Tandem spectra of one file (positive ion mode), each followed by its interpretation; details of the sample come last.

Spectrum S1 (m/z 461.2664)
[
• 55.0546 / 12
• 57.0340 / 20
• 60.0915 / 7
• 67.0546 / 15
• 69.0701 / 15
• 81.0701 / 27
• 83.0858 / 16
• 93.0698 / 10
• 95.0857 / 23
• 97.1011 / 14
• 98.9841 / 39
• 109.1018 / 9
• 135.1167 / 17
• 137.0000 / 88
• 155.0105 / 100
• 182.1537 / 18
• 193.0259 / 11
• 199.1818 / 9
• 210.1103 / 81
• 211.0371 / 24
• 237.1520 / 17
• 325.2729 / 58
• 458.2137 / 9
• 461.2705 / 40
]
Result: Ion formula probably C23H42O7P+. This ion alone may not settle the call. Retention 6.3 min.
Peak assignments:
  55.0546 = C4H7+
  57.0340 = C3H5O+
  67.0546 = C5H7+
  69.0701 = C5H9+
  81.0701 = C6H9+
  83.0858 = C6H11+
  93.0698 = C7H9+
  95.0857 = C7H11+
  97.1011 = C7H13+
  98.9841 = H4O4P+
  109.1018 = C8H13+
  135.1167 = C10H15+
  137.0000 = C3H6O4P+
  155.0105 = C3H8O5P+
  193.0259 = C6H10O5P+
  211.0371 = C6H12O6P+
  325.2729 = C20H37O3+
  461.2705 = C23H42O7P+ (precursor)

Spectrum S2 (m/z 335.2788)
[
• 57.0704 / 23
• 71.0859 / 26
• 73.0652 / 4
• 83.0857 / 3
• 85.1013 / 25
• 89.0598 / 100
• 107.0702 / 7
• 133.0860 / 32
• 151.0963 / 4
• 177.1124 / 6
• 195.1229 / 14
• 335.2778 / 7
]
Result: Tentatively 2-[2-[2-(2-decoxyethoxy)ethoxy]ethoxy]ethanol, CCCCCCCCCCOCCOCCOCCOCCO or a related isomer (C18H38O5, [M+H]+). Retention 6.3 min.
Peak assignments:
  57.0704 = C4H9+
  71.0859 = C5H11+
  85.1013 = C6H13+
  107.0702 = C4H11O3+
  151.0963 = C6H15O4+
  195.1229 = C8H19O5+
  335.2778 = C18H39O5+ (precursor)
Candidates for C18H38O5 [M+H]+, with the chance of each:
  2-[2-[2-(2-decoxyethoxy)ethoxy]ethoxy]ethanol, CCCCCCCCCCOCCOCCOCCOCCO (0.70)
  not listed (0.30)

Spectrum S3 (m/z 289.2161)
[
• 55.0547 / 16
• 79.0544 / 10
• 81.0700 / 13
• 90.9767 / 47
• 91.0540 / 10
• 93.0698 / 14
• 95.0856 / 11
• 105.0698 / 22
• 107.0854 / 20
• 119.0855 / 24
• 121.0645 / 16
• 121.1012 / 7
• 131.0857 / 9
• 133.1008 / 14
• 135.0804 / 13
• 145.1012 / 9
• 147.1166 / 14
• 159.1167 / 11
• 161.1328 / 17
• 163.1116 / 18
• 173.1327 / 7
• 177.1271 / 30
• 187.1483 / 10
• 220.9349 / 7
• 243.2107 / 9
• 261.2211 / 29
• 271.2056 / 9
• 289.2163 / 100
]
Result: Ion formula C19H29O2+; adduct and structure open. Retention 6.2 min.
Peak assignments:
  55.0547 = C4H7+
  79.0544 = C6H7+
  81.0700 = C6H9+
  91.0540 = C7H7+
  93.0698 = C7H9+
  95.0856 = C7H11+
  105.0698 = C8H9+
  107.0854 = C8H11+
  119.0855 = C9H11+
  121.0645 = C8H9O+
  121.1012 = C9H13+
  131.0857 = C10H11+
  133.1008 = C10H13+
  135.0804 = C9H11O+
  145.1012 = C11H13+
  147.1166 = C11H15+
  159.1167 = C12H15+
  161.1328 = C12H17+
  163.1116 = C11H15O+
  173.1327 = C13H17+
  177.1271 = C12H17O+
  187.1483 = C14H19+
  243.2107 = C18H27+
  261.2211 = C18H29O+
  271.2056 = C19H27O+
  289.2163 = C19H29O2+ (precursor)

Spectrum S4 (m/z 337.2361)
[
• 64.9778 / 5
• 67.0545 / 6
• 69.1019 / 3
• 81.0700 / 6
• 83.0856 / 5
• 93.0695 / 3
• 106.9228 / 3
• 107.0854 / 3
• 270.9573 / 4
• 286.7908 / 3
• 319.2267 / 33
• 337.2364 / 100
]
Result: Ion formula C20H33O4+; adduct and structure open. This scan alone may not settle the call. Retention 6.0 min.
Peak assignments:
  67.0545 = C5H7+
  81.0700 = C6H9+
  83.0856 = C6H11+
  93.0695 = C7H9+
  107.0854 = C8H11+
  319.2267 = C20H31O3+
  337.2364 = C20H33O4+ (precursor)

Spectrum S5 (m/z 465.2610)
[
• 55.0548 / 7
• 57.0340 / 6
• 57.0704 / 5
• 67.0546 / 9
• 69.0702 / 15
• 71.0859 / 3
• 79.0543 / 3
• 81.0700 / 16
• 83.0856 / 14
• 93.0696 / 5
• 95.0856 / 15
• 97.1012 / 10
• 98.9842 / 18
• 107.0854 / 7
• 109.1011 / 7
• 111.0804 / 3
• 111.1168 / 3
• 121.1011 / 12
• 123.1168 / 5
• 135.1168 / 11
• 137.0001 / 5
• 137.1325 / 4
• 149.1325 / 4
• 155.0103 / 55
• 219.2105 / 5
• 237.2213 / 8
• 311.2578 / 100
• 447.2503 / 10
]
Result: Ion formula probably C22H42O8P+. Class: Glycerophospholipids. Retention 5.9 min.
Peak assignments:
  55.0548 = C4H7+
  57.0340 = C3H5O+
  57.0704 = C4H9+
  67.0546 = C5H7+
  69.0702 = C5H9+
  81.0700 = C6H9+
  83.0856 = C6H11+
  93.0696 = C7H9+
  95.0856 = C7H11+
  97.1012 = C7H13+
  98.9842 = H4O4P+
  107.0854 = C8H11+
  109.1011 = C8H13+
  121.1011 = C9H13+
  123.1168 = C9H15+
  135.1168 = C10H15+
  137.0001 = C3H6O4P+
  155.0103 = C3H8O5P+
  219.2105 = C16H27+
  237.2213 = C16H29O+
  311.2578 = C19H35O3+
  447.2503 = C22H40O7P+

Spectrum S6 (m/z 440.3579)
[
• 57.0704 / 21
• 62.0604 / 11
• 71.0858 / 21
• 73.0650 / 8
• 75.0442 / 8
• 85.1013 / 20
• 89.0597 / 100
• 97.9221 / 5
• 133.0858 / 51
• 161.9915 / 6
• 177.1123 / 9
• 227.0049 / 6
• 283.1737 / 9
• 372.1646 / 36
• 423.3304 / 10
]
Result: Tentatively CCCCCCCCCCOCCOCCOCCOCCOCCOCCO or a related isomer (C22H46O7, [M+NH4]+). Retention 6.4 min.
Peak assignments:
  57.0704 = C4H9+
  71.0858 = C5H11+
  73.0650 = C4H9O+
  75.0442 = C3H7O2+
  85.1013 = C6H13+
  89.0597 = C4H9O2+
  133.0858 = C6H13O3+
  177.1123 = C8H17O4+
  423.3304 = C22H47O7+
Candidates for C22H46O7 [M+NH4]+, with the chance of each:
  CCCCCCCCCCOCCOCCOCCOCCOCCOCCO (0.61)
  CC(C)CCCCCCCOCCOCCOCCOCCOCCOCCO (0.06)
  not listed (0.33)

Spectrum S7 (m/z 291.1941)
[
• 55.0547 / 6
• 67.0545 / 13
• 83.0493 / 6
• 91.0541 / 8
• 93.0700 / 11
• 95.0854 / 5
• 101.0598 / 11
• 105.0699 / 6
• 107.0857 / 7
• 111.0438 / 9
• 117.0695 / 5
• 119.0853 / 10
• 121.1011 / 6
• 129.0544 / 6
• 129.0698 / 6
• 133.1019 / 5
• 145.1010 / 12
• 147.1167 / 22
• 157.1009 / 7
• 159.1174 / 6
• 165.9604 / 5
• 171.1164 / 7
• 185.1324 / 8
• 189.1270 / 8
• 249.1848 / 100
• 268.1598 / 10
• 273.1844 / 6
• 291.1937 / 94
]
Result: Low-mass fragments fit 171.1164 C13H15+, 157.1009 C12H13+, 147.1167 C11H15+, 145.1010 C11H13+, 129.0698 C10H9+, 129.0544 C6H9O3+, 121.1011 C9H13+, 119.0853 C9H11+, 117.0695 C9H9+, 111.0438 C6H7O2+, 107.0857 C8H11+, 105.0699 C8H9+, 101.0598 C5H9O2+, 95.0854 C7H11+, 93.0700 C7H9+, 91.0541 C7H7+, 83.0493 C5H7O+, 67.0545 C5H7+, 55.0547 C4H7+. No formula scored well. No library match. Retention 6.1 min.

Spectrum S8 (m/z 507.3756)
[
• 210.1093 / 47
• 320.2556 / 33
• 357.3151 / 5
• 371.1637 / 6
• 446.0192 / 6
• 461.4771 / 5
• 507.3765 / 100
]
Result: Ion formula probably C27H52N2NaO5+. Retention 6.0 min.
Peak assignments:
  210.1093 = C9H17NNaO3+
  320.2556 = C18H35NNaO2+
  357.3151 = C25H41O+
  507.3765 = C27H52N2NaO5+ (precursor)

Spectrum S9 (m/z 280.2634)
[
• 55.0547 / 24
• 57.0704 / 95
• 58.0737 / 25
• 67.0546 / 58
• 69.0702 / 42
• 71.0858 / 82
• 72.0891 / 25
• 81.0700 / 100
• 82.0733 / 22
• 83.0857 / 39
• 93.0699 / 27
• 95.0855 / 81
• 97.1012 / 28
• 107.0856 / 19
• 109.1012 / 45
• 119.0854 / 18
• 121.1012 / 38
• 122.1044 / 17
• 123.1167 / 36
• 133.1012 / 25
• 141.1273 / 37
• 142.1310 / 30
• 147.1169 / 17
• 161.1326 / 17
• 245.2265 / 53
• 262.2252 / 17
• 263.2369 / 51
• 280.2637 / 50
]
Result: A weak lead: FA 18:2 amide, C18H33NO, [M+H]+. Retention 6.3 min.
Peak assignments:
  55.0547 = C4H7+
  57.0704 = C4H9+
  67.0546 = C5H7+
  69.0702 = C5H9+
  71.0858 = C5H11+
  81.0700 = C6H9+
  83.0857 = C6H11+
  93.0699 = C7H9+
  95.0855 = C7H11+
  97.1012 = C7H13+
  107.0856 = C8H11+
  109.1012 = C8H13+
  119.0854 = C9H11+
  121.1012 = C9H13+
  123.1167 = C9H15+
  133.1012 = C10H13+
  141.1273 = C9H17O+
  147.1169 = C11H15+
  245.2265 = C18H29+
  263.2369 = C18H31O+
  280.2637 = C18H34NO+ (precursor)

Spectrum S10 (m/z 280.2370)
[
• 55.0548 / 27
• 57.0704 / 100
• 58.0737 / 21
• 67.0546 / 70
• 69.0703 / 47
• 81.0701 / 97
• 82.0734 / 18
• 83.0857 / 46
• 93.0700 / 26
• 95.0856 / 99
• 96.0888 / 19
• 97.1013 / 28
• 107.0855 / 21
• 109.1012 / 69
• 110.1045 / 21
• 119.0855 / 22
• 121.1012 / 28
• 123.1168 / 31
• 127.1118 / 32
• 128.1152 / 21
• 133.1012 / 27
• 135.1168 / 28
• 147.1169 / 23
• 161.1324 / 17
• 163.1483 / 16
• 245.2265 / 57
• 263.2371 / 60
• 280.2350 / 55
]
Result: Low-mass fragments fit 163.1483 C12H19+, 161.1324 C12H17+, 147.1169 C11H15+, 135.1168 C10H15+, 133.1012 C10H13+, 127.1118 C8H15O+, 123.1168 C9H15+, 121.1012 C9H13+, 119.0855 C9H11+, 109.1012 C8H13+, 107.0855 C8H11+, 97.1013 C7H13+, 95.0856 C7H11+, 93.0700 C7H9+, 83.0857 C6H11+, 81.0701 C6H9+, 69.0703 C5H9+, 67.0546 C5H7+. No formula scored well. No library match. Retention 6.2 min.

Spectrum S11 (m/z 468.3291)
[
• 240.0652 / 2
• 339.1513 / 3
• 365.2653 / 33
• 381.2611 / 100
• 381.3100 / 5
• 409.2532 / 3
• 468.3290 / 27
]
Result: Ion formula probably C24H47NNaO6+. This scan alone may not settle the call. Retention 6.1 min.
Peak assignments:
  365.2653 = C20H38NaO4+
  381.2611 = C20H38NaO5+
  468.3290 = C24H47NNaO6+ (precursor)

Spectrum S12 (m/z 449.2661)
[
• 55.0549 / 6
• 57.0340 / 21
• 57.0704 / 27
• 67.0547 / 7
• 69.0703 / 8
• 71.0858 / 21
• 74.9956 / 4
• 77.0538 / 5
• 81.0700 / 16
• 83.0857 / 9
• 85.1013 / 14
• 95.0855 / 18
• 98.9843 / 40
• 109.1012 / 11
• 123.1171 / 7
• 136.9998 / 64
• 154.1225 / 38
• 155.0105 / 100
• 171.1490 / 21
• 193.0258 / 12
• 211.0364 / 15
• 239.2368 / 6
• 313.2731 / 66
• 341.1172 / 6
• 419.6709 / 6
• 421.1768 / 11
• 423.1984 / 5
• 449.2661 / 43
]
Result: Ion formula probably C22H42O7P+. This ion alone may not settle the call. Retention 6.4 min.
Peak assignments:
  55.0549 = C4H7+
  57.0340 = C3H5O+
  57.0704 = C4H9+
  67.0547 = C5H7+
  69.0703 = C5H9+
  71.0858 = C5H11+
  81.0700 = C6H9+
  83.0857 = C6H11+
  85.1013 = C6H13+
  95.0855 = C7H11+
  98.9843 = H4O4P+
  109.1012 = C8H13+
  123.1171 = C9H15+
  136.9998 = C3H6O4P+
  155.0105 = C3H8O5P+
  193.0258 = C6H10O5P+
  211.0364 = C6H12O6P+
  239.2368 = C16H31O+
  313.2731 = C19H37O3+
  449.2661 = C22H42O7P+ (precursor)

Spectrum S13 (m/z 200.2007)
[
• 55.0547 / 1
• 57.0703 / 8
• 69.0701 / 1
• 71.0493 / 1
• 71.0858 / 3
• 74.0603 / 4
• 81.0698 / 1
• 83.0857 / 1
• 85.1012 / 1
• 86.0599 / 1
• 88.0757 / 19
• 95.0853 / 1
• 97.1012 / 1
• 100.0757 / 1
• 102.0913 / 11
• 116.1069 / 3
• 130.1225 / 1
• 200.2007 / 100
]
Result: [M+H]+ of C12H25NO; probably Dodecanamide, CCCCCCCCCCCC(N)=O or a near isomer. Retention 6.0 min.
Peak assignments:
  57.0703 = C4H9+
  69.0701 = C5H9+
  71.0858 = C5H11+
  74.0603 = C3H8NO+
  83.0857 = C6H11+
  85.1012 = C6H13+
  88.0757 = C4H10NO+
  102.0913 = C5H12NO+
  116.1069 = C6H14NO+
  130.1225 = C7H16NO+
  200.2007 = C12H26NO+ (precursor)
Candidates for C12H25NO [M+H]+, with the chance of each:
  Dodecanamide, CCCCCCCCCCCC(N)=O (0.76)
  not listed (0.24)

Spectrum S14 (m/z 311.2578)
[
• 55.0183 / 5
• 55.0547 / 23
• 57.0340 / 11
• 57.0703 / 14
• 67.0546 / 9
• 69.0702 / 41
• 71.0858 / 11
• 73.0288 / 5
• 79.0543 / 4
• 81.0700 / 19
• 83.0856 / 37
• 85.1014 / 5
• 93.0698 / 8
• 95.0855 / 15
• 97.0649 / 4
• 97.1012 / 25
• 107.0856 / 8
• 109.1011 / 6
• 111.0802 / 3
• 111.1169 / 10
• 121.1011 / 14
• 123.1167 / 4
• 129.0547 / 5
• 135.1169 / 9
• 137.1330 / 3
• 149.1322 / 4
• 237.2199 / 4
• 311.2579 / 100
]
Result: Likely formula C19H36O4 ([M+H-H2O]+, ion C19H35O3+). Retention 6.2 min.
Peak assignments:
  55.0183 = C3H3O+
  55.0547 = C4H7+
  57.0340 = C3H5O+
  57.0703 = C4H9+
  67.0546 = C5H7+
  69.0702 = C5H9+
  71.0858 = C5H11+
  73.0288 = C3H5O2+
  79.0543 = C6H7+
  81.0700 = C6H9+
  83.0856 = C6H11+
  85.1014 = C6H13+
  93.0698 = C7H9+
  95.0855 = C7H11+
  97.0649 = C6H9O+
  97.1012 = C7H13+
  107.0856 = C8H11+
  109.1011 = C8H13+
  111.0802 = C7H11O+
  111.1169 = C8H15+
  121.1011 = C9H13+
  123.1167 = C9H15+
  129.0547 = C6H9O3+
  135.1169 = C10H15+
  137.1330 = C10H17+
  149.1322 = C11H17+
  311.2579 = C19H35O3+ (precursor)

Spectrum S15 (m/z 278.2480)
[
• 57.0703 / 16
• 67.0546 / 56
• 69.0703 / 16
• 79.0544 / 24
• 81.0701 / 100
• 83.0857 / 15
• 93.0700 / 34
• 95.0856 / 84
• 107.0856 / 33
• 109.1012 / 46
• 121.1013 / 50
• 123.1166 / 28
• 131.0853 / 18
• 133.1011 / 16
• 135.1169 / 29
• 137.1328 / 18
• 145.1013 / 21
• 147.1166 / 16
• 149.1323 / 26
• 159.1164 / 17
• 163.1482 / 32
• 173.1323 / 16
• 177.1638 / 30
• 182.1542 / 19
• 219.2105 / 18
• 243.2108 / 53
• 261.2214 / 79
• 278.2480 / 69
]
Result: Likely the lipid FA 18:3 amide (C18H31NO, [M+H]+). Retention 6.3 min.
Peak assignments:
  57.0703 = C4H9+
  67.0546 = C5H7+
  69.0703 = C5H9+
  79.0544 = C6H7+
  81.0701 = C6H9+
  83.0857 = C6H11+
  93.0700 = C7H9+
  95.0856 = C7H11+
  107.0856 = C8H11+
  109.1012 = C8H13+
  121.1013 = C9H13+
  123.1166 = C9H15+
  131.0853 = C10H11+
  133.1011 = C10H13+
  135.1169 = C10H15+
  137.1328 = C10H17+
  145.1013 = C11H13+
  147.1166 = C11H15+
  149.1323 = C11H17+
  163.1482 = C12H19+
  177.1638 = C13H21+
  182.1542 = C11H20NO+
  219.2105 = C16H27+
  243.2108 = C18H27+
  261.2214 = C18H29O+
  278.2480 = C18H32NO+ (precursor)

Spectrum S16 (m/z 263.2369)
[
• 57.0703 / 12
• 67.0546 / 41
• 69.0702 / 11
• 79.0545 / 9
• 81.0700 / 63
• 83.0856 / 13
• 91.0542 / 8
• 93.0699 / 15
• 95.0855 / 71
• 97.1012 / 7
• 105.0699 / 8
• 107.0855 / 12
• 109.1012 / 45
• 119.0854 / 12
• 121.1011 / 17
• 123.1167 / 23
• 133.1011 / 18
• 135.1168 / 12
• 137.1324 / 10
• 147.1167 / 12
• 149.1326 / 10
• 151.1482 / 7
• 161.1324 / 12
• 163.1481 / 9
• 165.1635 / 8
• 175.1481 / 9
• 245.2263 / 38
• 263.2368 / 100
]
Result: Ion formula C18H31O+; adduct and structure open. Retention 6.0 min.
Peak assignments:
  57.0703 = C4H9+
  67.0546 = C5H7+
  69.0702 = C5H9+
  79.0545 = C6H7+
  81.0700 = C6H9+
  83.0856 = C6H11+
  91.0542 = C7H7+
  93.0699 = C7H9+
  95.0855 = C7H11+
  97.1012 = C7H13+
  105.0699 = C8H9+
  107.0855 = C8H11+
  109.1012 = C8H13+
  119.0854 = C9H11+
  121.1011 = C9H13+
  123.1167 = C9H15+
  133.1011 = C10H13+
  135.1168 = C10H15+
  137.1324 = C10H17+
  147.1167 = C11H15+
  149.1326 = C11H17+
  151.1482 = C11H19+
  161.1324 = C12H17+
  163.1481 = C12H19+
  165.1635 = C12H21+
  175.1481 = C13H19+
  245.2263 = C18H29+
  263.2368 = C18H31O+ (precursor)

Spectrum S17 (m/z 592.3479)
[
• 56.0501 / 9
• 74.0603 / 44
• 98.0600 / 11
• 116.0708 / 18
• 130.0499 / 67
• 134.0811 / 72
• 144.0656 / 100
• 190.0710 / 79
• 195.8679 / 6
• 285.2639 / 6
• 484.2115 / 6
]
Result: Low-mass fragments fit 144.0656 C6H10NO3+, 134.0811 C5H12NO3+, 130.0499 C5H8NO3+, 116.0708 C5H10NO2+, 98.0600 C5H8NO+, 74.0603 C3H8NO+. Ranked ion formulas (unconfirmed): C32H50NO9+ (score 0.85, explains 82%). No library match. Retention 6.3 min.

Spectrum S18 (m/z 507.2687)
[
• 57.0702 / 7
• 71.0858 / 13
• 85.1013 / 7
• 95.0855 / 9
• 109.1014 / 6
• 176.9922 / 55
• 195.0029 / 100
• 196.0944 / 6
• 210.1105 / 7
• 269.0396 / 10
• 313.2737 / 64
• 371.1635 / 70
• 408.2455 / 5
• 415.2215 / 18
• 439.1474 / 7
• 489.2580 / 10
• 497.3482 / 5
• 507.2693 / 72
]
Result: Likely the lipid LPG 16:0 (C22H45O9P, [M+Na]+). Retention 6.4 min.
Peak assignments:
  57.0702 = C4H9+
  71.0858 = C5H11+
  85.1013 = C6H13+
  95.0855 = C7H11+
  109.1014 = C8H13+
  176.9922 = C3H7NaO5P+
  195.0029 = C3H9NaO6P+
  313.2737 = C19H37O3+
  415.2215 = C19H37NaO6P+
  489.2580 = C22H43NaO8P+
  507.2693 = C22H45NaO9P+ (precursor)

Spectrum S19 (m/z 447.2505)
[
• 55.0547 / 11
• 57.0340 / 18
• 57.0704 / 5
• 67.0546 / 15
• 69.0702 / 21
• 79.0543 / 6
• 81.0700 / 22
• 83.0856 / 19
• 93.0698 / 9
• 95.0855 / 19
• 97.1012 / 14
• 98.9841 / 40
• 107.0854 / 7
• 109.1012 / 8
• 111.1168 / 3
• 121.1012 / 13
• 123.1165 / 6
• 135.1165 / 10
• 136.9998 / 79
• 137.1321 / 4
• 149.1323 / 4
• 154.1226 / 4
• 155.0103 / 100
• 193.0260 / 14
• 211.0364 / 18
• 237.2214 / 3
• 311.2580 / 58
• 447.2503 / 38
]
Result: Ion formula probably C22H40O7P+. This ion alone may not settle the call. Retention 5.9 min.
Peak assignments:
  55.0547 = C4H7+
  57.0340 = C3H5O+
  57.0704 = C4H9+
  67.0546 = C5H7+
  69.0702 = C5H9+
  79.0543 = C6H7+
  81.0700 = C6H9+
  83.0856 = C6H11+
  93.0698 = C7H9+
  95.0855 = C7H11+
  97.1012 = C7H13+
  98.9841 = H4O4P+
  107.0854 = C8H11+
  109.1012 = C8H13+
  121.1012 = C9H13+
  123.1165 = C9H15+
  135.1165 = C10H15+
  136.9998 = C3H6O4P+
  137.1321 = C10H17+
  155.0103 = C3H8O5P+
  193.0260 = C6H10O5P+
  211.0364 = C6H12O6P+
  311.2580 = C19H35O3+
  447.2503 = C22H40O7P+ (precursor)

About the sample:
Source given for the study: environmental samples
MS platform: Q Exactive
Method: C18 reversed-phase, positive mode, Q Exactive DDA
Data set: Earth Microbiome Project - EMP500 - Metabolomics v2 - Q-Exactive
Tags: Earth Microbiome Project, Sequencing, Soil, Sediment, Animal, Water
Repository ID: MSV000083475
